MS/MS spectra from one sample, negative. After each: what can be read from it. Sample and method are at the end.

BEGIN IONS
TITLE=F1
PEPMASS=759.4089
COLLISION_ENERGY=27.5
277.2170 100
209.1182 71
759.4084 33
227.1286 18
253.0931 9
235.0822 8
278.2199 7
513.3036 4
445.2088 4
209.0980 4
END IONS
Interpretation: Formula candidates: C40H59N2O12- (score 0.10, explains 94%). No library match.

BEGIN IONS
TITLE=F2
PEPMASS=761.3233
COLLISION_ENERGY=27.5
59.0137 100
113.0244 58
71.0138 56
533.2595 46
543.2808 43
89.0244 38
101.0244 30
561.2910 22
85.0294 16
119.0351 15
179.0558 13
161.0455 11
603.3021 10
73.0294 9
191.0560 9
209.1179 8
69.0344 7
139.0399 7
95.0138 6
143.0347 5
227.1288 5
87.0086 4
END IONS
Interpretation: Fragments: 113.0244 C5H5O3-, 59.0137 C2H3O2-. Ion formula probably C35H53O18-. (p = 0.65).

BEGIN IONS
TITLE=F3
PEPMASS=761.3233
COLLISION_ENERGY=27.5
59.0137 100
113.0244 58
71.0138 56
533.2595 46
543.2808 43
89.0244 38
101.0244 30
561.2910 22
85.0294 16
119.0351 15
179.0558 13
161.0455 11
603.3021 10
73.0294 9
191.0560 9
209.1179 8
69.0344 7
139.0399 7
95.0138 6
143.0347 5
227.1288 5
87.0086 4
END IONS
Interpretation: Fragment formulas: 543.2808 C27H43O11-, 533.2595 C25H41O12-, 113.0244 C5H5O3-, 89.0244 C3H5O3-, 71.0138 C3H3O2-, 59.0137 C2H3O2-. Ion formula probably C35H53O18-. (p = 0.65).

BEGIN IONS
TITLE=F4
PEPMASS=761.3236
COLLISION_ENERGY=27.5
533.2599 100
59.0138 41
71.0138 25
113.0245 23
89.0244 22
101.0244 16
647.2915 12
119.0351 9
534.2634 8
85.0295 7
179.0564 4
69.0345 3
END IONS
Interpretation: Ion formula probably C35H53O18-. (p = 0.65).

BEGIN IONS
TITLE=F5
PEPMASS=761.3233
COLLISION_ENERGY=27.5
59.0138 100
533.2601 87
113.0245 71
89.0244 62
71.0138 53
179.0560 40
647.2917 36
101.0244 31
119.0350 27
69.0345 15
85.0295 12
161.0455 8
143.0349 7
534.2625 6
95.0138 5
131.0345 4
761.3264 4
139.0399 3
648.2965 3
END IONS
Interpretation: Peaks explained: 533.2601 C25H41O12-, 113.0245 C5H5O3-, 59.0138 C2H3O2-. Ion formula probably C35H53O18-. (p = 0.65).

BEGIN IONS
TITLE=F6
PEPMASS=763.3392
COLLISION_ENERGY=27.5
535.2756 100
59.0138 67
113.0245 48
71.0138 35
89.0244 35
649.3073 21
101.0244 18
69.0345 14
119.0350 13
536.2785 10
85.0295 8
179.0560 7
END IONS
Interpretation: Small ions: 119.0350 C4H7O4-, 113.0245 C5H5O3-, 101.0244 C4H5O3-, 89.0244 C3H5O3-, 85.0295 C4H5O2-, 71.0138 C3H3O2-, 69.0345 C4H5O-, 59.0138 C2H3O2-. Commonly read as 113.0245 (hexuronic acid or hexose fragment), 89.0244 (lactate), though other structures fit. No confident formula. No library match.

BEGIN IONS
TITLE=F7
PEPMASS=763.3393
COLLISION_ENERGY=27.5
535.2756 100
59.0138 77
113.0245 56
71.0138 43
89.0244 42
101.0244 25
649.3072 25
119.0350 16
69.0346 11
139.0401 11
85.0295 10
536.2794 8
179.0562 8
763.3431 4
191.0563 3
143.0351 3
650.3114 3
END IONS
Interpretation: Small ions: 139.0401 C7H7O3-, 119.0350 C4H7O4-, 113.0245 C5H5O3-, 101.0244 C4H5O3-, 89.0244 C3H5O3-, 71.0138 C3H3O2-, 69.0346 C4H5O-, 59.0138 C2H3O2-. Commonly read as 113.0245 (hexuronic acid or hexose fragment), 89.0244 (lactate), though other structures fit. No confident formula. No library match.

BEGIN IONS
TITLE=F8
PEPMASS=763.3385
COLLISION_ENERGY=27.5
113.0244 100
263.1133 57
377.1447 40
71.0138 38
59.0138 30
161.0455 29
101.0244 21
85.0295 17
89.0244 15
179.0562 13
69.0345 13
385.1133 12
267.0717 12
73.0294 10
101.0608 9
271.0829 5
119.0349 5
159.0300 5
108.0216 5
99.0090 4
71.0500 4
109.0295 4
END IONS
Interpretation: Fragments: 377.1447 C16H25O10-, 263.1133 C11H19O7-, 113.0244 C5H5O3-, 71.0138 C3H3O2-. Ion formula probably C35H55O18-. (p = 0.79).

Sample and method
Study organism: Stemona japonica
Acquired on: Q Exactive
Project: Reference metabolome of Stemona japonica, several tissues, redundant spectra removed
